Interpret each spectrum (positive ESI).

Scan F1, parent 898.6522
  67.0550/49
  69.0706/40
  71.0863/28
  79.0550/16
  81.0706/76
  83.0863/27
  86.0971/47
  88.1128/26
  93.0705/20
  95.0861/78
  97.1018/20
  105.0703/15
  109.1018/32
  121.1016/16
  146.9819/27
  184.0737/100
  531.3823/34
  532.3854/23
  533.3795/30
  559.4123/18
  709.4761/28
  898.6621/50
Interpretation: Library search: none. Formula: undetermined. Low-mass fragments fit 95.0861 C7H11+, 86.0971 C5H12N+, 81.0706 C6H9+, 69.0706 C5H9+, 67.0550 C5H7+. RT 14.0 min.

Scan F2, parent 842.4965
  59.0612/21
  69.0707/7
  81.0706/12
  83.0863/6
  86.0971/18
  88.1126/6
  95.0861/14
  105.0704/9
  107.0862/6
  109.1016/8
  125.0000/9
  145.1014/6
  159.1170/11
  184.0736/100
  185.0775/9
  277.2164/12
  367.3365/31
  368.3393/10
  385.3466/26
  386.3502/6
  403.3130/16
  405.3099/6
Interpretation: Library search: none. Formula: undetermined. Low-mass fragments fit 105.0704 C8H9+, 95.0861 C7H11+, 86.0971 C5H12N+, 81.0706 C6H9+, 59.0612 C2H7N2+. RT 13.9 min.

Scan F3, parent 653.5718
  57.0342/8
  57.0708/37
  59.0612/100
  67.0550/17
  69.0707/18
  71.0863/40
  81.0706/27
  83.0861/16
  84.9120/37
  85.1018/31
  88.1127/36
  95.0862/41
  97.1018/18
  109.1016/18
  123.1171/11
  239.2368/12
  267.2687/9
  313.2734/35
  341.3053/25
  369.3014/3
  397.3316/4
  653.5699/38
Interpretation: Peaks explained: 313.2734 C19H37O3+, 95.0862 C7H11+, 85.1018 C6H13+, 81.0706 C6H9+, 71.0863 C5H11+, 57.0708 C4H9+. Tentative composition C40H77O6+. RT 13.9 min.

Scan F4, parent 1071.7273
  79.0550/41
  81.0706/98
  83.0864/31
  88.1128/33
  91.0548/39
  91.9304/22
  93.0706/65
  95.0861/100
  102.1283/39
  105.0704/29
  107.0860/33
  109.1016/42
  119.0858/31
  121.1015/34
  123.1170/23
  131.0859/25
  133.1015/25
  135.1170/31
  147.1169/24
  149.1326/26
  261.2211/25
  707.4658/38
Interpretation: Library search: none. Formula: undetermined. Low-mass fragments fit 109.1016 C8H13+, 95.0861 C7H11+, 93.0706 C7H9+, 81.0706 C6H9+, 79.0550 C6H7+. RT 13.9 min.

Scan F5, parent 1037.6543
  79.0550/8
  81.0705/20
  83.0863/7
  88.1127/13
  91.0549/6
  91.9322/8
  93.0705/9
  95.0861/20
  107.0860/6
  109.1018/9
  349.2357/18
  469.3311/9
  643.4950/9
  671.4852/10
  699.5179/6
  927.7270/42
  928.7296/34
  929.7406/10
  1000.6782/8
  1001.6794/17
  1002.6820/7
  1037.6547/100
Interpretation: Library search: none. Formula: undetermined. Mass differences fit HCl to 1001.6794. Low-mass fragments fit 109.1018 C8H13+, 95.0861 C7H11+, 93.0705 C7H9+, 88.1127 C5H14N+, 81.0705 C6H9+. RT 13.9 min.

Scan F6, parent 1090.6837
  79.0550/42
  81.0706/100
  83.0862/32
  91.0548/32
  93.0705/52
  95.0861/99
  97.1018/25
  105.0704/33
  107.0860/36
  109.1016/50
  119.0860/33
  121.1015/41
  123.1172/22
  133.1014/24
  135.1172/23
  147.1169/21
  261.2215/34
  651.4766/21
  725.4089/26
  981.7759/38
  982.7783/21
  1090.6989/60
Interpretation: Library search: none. Formula: undetermined. Low-mass fragments fit 109.1016 C8H13+, 95.0861 C7H11+, 93.0705 C7H9+, 81.0706 C6H9+, 79.0550 C6H7+. RT 14.0 min.

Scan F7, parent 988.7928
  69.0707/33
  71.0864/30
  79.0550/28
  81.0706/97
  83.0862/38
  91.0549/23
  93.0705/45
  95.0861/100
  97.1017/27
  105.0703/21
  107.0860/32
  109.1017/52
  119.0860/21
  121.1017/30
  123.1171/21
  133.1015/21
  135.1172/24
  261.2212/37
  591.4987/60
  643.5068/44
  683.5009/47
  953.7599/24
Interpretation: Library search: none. Formula: undetermined. Mass differences fit H2O + NH3 to 953.7599. Low-mass fragments fit 109.1017 C8H13+, 95.0861 C7H11+, 93.0705 C7H9+, 83.0862 C6H11+, 81.0706 C6H9+. RT 13.9 min.

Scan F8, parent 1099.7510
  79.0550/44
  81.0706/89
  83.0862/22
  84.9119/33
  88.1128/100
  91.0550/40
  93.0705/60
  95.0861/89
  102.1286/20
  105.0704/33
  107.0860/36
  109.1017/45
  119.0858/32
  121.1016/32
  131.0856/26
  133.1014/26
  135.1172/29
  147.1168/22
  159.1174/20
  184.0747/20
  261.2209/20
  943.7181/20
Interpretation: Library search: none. Formula: undetermined. Low-mass fragments fit 109.1017 C8H13+, 95.0861 C7H11+, 93.0705 C7H9+, 88.1128 C5H14N+, 81.0706 C6H9+. RT 14.0 min.

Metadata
Sample origin: Homo sapiens
MS platform: Q-Exactive
Preparation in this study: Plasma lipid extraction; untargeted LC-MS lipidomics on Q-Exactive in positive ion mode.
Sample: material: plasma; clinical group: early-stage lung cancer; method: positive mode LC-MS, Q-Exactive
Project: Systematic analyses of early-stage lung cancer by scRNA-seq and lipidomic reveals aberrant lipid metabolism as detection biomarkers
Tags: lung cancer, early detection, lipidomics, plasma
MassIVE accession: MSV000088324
